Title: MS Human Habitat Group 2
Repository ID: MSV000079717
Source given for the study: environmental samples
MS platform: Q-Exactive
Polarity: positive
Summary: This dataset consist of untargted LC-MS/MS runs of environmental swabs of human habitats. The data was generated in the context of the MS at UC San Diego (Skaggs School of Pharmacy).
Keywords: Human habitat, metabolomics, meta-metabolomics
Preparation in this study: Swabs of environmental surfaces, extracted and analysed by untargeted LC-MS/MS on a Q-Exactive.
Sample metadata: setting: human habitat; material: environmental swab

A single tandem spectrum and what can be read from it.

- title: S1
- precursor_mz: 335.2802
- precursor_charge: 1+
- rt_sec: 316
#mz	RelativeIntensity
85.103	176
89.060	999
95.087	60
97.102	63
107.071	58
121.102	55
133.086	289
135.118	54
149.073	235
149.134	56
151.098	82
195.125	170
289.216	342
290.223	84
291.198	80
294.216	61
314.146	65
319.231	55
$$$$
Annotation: Likely formula C18H38O5 ([M+H]+, ion C18H39O5+). (p = 0.80).
Assigned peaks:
- 95.087 C7H11+
- 97.102 C7H13+
- 107.071 C4H11O3+
- 121.102 C9H13+
- 135.118 C10H15+
Candidates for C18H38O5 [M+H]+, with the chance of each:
- 2-[2-[2-(2-decoxyethoxy)ethoxy]ethoxy]ethanol, CCCCCCCCCCOCCOCCOCCOCCO, p=0.29
- none of these, p=0.71
